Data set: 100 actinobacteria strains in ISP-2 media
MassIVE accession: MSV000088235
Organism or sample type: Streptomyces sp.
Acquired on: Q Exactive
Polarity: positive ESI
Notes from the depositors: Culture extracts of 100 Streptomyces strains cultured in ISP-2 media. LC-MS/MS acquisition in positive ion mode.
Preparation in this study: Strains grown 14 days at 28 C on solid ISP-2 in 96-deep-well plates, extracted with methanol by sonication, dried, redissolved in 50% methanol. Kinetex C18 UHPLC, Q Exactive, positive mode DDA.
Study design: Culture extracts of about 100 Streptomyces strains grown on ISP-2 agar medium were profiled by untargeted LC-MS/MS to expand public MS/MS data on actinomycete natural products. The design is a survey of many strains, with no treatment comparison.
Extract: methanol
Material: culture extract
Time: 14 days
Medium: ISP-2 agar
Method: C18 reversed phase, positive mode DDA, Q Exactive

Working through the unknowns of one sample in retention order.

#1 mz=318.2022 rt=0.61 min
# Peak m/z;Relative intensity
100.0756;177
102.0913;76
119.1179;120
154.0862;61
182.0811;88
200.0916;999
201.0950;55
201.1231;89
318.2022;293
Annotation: Likely formula C14H27N3O5 ([M+H]+, ion C14H28N3O5+).
Possible structures for C14H27N3O5 [M+H]+ (probability): NCCCCCN(O)C(=O)CCC(=O)NCCCCC(=O)O (in silico) 0.13; CC(C)C(NC(=O)CCC(=O)N(O)CCCCCN)C(=O)O (in silico) 0.03; other 0.84
Fragment ions: 318.2022: C14H28N3O5+ precursor; 201.1231: C9H17N2O3+; 200.0916: C9H14NO4+; 154.0862: C8H12NO2+; 119.1179: C5H15N2O+; 102.0913: C5H12NO+; 100.0756: C5H10NO+

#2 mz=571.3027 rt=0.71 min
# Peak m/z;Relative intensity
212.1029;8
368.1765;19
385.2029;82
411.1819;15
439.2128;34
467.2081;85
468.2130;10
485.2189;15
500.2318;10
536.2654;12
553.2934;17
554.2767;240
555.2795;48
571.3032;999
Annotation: Neutral losses: NH3 to 554.2767. Formula: undetermined. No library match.

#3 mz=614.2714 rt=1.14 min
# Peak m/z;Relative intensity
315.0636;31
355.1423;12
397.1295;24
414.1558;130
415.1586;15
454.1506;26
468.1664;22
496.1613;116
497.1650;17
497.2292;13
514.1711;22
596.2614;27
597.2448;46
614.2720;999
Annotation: Neutral losses: NH3 to 597.2448, H2O to 596.2614. Formula candidates: C31H40N3O10+ 0.25. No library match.

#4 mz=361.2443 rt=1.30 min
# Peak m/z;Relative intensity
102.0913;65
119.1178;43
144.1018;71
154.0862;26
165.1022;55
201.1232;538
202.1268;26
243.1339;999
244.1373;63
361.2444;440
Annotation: [M+H]+ of C16H32N4O5, probably CC(=O)N(O)CCCCCNC(=O)CCC(=O)N(O)CCCCCN. Likely class: Fatty Acyls.
Possible structures for C16H32N4O5 [M+H]+ (probability): CC(=O)N(O)CCCCCNC(=O)CCC(=O)N(O)CCCCCN 0.76; other 0.24
Fragment ions: 361.2444: C16H33N4O5+ precursor; 243.1339: C11H19N2O4+ (*C(=O)CCC(=O)NCCCCCN(O)C(C)=O); 201.1232: C9H17N2O3+; 165.1022: C9H13N2O+; 144.1018: C7H14NO2+ (*CCCCCN(O)C(C)=O); 119.1178: C5H15N2O+ (*N(O)CCCCCN); 102.0913: C5H12NO+

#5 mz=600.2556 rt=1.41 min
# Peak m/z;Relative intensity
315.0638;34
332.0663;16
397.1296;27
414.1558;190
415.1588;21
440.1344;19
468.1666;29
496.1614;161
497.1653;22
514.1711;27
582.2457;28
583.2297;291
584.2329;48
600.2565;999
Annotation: Neutral losses: NH3 to 583.2297. Formula candidates: C30H38N3O10+ 0.83. Top candidate: [M+H]+ of C30H37N3O10. Under C30H38N3O10+: assigned ions: 583.2297 C30H35N2O10+, 582.2457 C30H36N3O9+, 514.1711 C26H28NO10+, 496.1614 C26H26NO9+, 468.1666 C25H26NO8+, 440.1344 C23H22NO8+, 414.1558 C22H24NO7+, 397.1296 C22H21O7+. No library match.

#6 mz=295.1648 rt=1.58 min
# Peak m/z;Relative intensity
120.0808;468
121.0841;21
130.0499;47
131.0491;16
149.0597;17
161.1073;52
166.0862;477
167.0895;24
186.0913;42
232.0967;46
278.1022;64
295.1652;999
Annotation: Likely formula C15H22N2O4 ([M+H]+, ion C15H23N2O4+). Likely class: Carboxylic acids and derivatives.
Fragment ions: 295.1652: C15H23N2O4+ precursor; 232.0967: C13H14NO3+ (C2H9NO lost); 186.0913: C12H12NO+; 166.0862: C9H12NO2+; 161.1073: C10H13N2+; 130.0499: C5H8NO3+; 120.0808: C8H10N+

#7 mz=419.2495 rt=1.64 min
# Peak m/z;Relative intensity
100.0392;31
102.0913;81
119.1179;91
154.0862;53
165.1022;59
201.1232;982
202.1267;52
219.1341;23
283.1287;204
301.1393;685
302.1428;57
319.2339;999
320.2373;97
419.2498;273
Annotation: [M+H]+ of C18H34N4O7; best candidate, uncertain: bisucaberin B, NCCCCCN(O)C(=O)CCC(=O)NCCCCCN(O)C(=O)CCC(=O)O.
Possible structures for C18H34N4O7 [M+H]+ (probability): bisucaberin B, NCCCCCN(O)C(=O)CCC(=O)NCCCCCN(O)C(=O)CCC(=O)O 0.60; other 0.40
Fragment ions: 419.2498: C18H35N4O7+ precursor; 319.2339: C14H31N4O4+; 301.1393: C13H21N2O6+; 201.1232: C9H17N2O3+; 165.1022: C9H13N2O+; 154.0862: C8H12NO2+; 119.1179: C5H15N2O+; 102.0913: C5H12NO+

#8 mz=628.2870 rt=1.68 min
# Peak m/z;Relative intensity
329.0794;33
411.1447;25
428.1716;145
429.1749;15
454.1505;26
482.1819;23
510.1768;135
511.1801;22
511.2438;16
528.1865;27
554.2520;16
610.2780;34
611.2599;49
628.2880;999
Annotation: Neutral losses: NH3 to 611.2599, H2O to 610.2780. Formula candidates: C32H42N3O10+ 0.43. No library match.

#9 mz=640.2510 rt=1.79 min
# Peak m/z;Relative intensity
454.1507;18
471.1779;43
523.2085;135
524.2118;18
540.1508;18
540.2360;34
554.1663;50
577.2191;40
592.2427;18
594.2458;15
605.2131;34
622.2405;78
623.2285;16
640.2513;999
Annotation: Neutral losses: H2O to 622.2405, H2O + NH3 to 605.2131, CH2O2 to 594.2458. Formula candidates: C32H38N3O11+ 0.16. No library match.

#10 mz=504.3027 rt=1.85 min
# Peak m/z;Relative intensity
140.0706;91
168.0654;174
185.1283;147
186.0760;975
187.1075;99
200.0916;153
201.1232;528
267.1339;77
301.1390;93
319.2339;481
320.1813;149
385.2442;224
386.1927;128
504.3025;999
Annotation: Low-mass fragments fit 168.0654 C8H10NO3+, 140.0706 C7H10NO2+. Formula: undetermined. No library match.

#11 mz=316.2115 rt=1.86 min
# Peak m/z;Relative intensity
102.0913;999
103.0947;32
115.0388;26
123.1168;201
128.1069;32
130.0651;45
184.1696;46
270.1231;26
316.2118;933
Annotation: Likely formula C16H29NO5 ([M+H]+, ion C16H30NO5+). Likely class: Fatty Acyls.
Possible structures for C16H29NO5 [M+H]+ (probability): COC(=O)CCC(=O)OCCN1C(C)(C)CC(O)CC1(C)C 0.11; CC1(C)CC(OC(=O)CCCC(=O)O)CC(C)(C)N1CCO (in silico) 0.03; COC(=O)CCC(=O)OC1CC(C)(C)N(CCO)C(C)(C)C1 (in silico) 0.03; other 0.83
Fragment ions: 316.2118: C16H30NO5+ precursor; 184.1696: C11H22NO+; 130.0651: C9H8N+; 123.1168: C9H15+; 102.0913: C5H12NO+

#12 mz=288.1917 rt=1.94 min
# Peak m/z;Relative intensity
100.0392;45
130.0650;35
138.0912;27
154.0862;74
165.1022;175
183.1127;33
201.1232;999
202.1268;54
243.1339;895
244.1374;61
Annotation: Likely formula C13H25N3O4 ([M+H]+, ion C13H26N3O4+). A better scan would help confirm this.
Possible structures for C13H25N3O4 [M+H]+ (probability): Val-Gly-Ile, CCC(C)C(NC(=O)CNC(=O)C(N)C(C)C)C(=O)O 0.13; Val-Gly-Leu, CC(C)CC(NC(=O)CNC(=O)C(N)C(C)C)C(=O)O 0.04; other 0.83
Fragment ions: 243.1339: C11H19N2O4+ (C2H7N lost); 201.1232: C9H17N2O3+ (C4H9NO lost); 154.0862: C8H12NO2+; 100.0392: C4H6NO2+

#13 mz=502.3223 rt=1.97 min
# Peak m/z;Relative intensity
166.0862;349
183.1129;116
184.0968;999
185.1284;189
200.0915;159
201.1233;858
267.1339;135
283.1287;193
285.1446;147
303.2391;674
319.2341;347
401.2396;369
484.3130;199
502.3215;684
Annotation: [M+H]+ of C23H43N5O7; best candidate, uncertain: NCCCCCN(O)C(=O)CCC(=O)NCCCCCN(O)C(=O)CCC(=O)NCCCCC=O. Likely class: Fatty Acyls.
Possible structures for C23H43N5O7 [M+H]+ (probability): NCCCCCN(O)C(=O)CCC(=O)NCCCCCN(O)C(=O)CCC(=O)NCCCCC=O 0.68; other 0.32
Fragment ions: 502.3215: C23H44N5O7+ precursor; 484.3130: C23H42N5O6+ (H2O lost); 401.2396: C18H33N4O6+; 319.2341: C14H31N4O4+; 303.2391: C14H31N4O3+; 285.1446: C13H21N2O5+; 283.1287: C13H19N2O5+; 267.1339: C13H19N2O4+; 201.1233: C9H17N2O3+; 200.0915: C9H14NO4+; 185.1284: C9H17N2O2+; 184.0968: C9H14NO3+; 183.1129: C9H15N2O2+; 166.0862: C9H12NO2+

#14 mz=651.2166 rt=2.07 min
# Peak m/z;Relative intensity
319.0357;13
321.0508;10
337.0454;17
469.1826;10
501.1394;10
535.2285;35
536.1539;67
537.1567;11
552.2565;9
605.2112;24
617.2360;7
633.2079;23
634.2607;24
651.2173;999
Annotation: Neutral losses: H2O to 633.2079, CH2O2 to 605.2112. Formula: undetermined. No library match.

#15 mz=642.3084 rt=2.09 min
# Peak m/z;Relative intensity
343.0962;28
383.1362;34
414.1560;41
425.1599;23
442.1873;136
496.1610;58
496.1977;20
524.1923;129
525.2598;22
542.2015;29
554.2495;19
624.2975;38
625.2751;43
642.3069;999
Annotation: Neutral losses: H2O to 624.2975. Formula: undetermined. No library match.
